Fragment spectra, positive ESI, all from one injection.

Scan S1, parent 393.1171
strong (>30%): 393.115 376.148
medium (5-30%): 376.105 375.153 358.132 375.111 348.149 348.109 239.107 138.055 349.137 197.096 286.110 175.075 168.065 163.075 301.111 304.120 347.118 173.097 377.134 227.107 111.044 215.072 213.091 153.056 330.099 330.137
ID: By mass alone: 138.055 C7H8NO2+, 111.044 C6H7O2+. Elutes at 149 s.

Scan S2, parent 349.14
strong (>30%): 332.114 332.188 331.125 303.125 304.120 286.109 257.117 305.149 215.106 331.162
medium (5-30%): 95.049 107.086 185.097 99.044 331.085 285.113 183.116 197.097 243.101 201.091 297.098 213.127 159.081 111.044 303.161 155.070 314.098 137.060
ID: By mass alone: 155.070 C8H11O3+, 111.044 C6H7O2+, 107.086 C8H11+, 99.044 C5H7O2+, 95.049 C6H7O+. Elutes at 186 s.

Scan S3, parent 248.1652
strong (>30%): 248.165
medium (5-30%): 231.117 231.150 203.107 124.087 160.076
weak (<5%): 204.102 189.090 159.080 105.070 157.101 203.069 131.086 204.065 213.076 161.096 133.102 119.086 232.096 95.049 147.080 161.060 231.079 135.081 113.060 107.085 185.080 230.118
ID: By mass alone: 157.101 C12H13+, 135.081 C9H11O+, 133.102 C10H13+, 131.086 C10H11+, 119.086 C9H11+, 113.060 C6H9O2+, 107.085 C8H11+, 105.070 C8H9+. Elutes at 165 s.

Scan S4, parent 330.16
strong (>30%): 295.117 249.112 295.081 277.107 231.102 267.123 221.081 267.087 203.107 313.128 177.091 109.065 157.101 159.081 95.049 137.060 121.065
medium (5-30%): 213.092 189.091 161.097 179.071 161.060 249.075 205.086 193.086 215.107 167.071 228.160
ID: By mass alone: 157.101 C12H13+, 121.065 C8H9O+, 109.065 C7H9O+, 95.049 C6H7O+. Elutes at 198 s.

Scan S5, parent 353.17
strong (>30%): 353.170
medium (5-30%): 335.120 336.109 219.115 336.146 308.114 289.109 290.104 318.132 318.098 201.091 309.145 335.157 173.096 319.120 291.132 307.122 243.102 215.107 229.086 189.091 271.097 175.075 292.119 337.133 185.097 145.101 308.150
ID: Likely calcium adduct ion: CaC17H31NO2S+. Elutes at 190 s.

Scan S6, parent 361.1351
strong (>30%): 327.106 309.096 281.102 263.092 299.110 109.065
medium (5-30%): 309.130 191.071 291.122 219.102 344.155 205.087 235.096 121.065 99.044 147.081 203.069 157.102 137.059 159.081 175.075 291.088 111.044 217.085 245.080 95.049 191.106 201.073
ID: By mass alone: 157.102 C12H13+, 111.044 C6H7O2+, 109.065 C7H9O+, 99.044 C5H7O2+, 95.049 C6H7O+. Elutes at 167 s.

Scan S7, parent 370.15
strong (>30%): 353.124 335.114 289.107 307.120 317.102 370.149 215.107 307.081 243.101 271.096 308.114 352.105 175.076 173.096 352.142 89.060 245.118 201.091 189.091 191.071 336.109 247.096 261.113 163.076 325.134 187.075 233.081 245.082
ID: By mass alone: 89.060 C4H9O2+. Often a marker: 89.060 (polyethylene glycol unit); isomers are possible. Elutes at 176 s.

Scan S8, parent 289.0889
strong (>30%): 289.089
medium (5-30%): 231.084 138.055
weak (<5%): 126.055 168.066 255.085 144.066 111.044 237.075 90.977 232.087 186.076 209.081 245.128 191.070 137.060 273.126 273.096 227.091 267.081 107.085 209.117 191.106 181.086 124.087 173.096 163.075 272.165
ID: By mass alone: 168.066 C8H10NO3+, 144.066 C6H10NO3+, 138.055 C7H8NO2+, 126.055 C6H8NO2+, 124.087 C6H10N3+, 111.044 C6H7O2+, 107.085 C8H11+. Elutes at 157 s.

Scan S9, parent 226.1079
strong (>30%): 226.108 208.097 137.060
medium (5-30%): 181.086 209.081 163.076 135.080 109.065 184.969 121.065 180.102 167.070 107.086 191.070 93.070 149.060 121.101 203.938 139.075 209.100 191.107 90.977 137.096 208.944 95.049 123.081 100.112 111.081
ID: By mass alone: 137.096 C9H13O+, 135.080 C9H11O+, 123.081 C8H11O+, 121.101 C9H13+, 121.065 C8H9O+, 111.081 C7H11O+, 109.065 C7H9O+, 107.086 C8H11+, 100.112 C6H14N+, 95.049 C6H7O+, 93.070 C7H9+. Elutes at 190 s.

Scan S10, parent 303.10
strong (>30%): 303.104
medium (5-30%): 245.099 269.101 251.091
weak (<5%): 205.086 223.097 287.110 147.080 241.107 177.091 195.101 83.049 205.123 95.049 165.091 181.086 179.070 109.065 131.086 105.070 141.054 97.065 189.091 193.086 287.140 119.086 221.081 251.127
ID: By mass alone: 131.086 C10H11+, 119.086 C9H11+, 109.065 C7H9O+, 105.070 C8H9+, 97.065 C6H9O+, 95.049 C6H7O+, 83.049 C5H7O+. Elutes at 184 s.

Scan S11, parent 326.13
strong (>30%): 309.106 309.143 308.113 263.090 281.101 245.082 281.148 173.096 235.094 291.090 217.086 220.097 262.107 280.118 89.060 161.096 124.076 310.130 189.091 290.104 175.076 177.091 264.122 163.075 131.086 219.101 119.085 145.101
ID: By mass alone: 145.101 C11H13+, 131.086 C10H11+, 124.076 C7H10NO+, 119.085 C9H11+, 89.060 C4H9O2+. Often a marker: 89.060 (polyethylene glycol unit); isomers are possible. Elutes at 152 s.

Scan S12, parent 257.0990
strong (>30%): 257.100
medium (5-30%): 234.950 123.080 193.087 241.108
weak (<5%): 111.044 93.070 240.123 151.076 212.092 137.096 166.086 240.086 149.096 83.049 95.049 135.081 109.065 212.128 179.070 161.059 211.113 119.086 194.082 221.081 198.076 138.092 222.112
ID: By mass alone: 119.086 C9H11+, 93.070 C7H9+, 83.049 C5H7O+. Elutes at 153 s.

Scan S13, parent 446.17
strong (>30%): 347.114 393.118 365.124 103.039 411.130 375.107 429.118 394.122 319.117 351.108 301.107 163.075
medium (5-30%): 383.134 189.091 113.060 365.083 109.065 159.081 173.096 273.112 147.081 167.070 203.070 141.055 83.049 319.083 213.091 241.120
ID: By mass alone: 141.055 C7H9O3+, 113.060 C6H9O2+, 109.065 C7H9O+, 103.039 C4H7O3+, 83.049 C5H7O+. Elutes at 183 s.

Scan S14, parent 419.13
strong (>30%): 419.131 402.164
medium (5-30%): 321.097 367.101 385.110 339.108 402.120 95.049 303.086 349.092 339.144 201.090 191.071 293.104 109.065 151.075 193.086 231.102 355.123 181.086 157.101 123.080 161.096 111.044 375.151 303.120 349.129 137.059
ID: By mass alone: 157.101 C12H13+, 111.044 C6H7O2+, 109.065 C7H9O+, 95.049 C6H7O+. Elutes at 197 s.

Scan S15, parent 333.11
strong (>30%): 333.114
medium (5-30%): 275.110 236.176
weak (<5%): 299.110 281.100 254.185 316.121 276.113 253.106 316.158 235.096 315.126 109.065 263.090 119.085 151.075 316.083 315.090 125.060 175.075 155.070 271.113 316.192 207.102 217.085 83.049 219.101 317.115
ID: By mass alone: 125.060 C7H9O2+, 119.085 C9H11+, 83.049 C5H7O+. Elutes at 187 s.

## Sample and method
Source given for the study: environmental samples
Mass spectrometer: Q Exactive
Preparation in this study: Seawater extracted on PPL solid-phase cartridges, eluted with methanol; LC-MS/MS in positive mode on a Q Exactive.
Sample metadata: material: seawater dissolved organic matter; extract: PPL solid-phase extraction; method: positive mode
Data set: Marine DOM Hawaii K-Bay Survey
